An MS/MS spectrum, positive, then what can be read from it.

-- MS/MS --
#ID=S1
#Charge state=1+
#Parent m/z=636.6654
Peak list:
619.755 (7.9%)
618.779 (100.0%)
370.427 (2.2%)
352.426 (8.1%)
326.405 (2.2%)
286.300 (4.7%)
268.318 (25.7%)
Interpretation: Ion formula C42H86NO2+; adduct and structure open. This scan alone may not settle the call. Much of the strong signal is not assigned to this ion. Retention time: 67.0 min.

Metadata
Organism or sample type: Homo sapiens
Acquired on: LTQ Orbitrap Velos
Preparation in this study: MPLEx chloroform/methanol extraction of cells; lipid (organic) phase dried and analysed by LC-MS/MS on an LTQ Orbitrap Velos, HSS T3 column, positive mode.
Material: primary lung fibroblasts
Time: 0 h
Method: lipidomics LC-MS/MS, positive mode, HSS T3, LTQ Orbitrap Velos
Treatment: mock infection (no virus)
Data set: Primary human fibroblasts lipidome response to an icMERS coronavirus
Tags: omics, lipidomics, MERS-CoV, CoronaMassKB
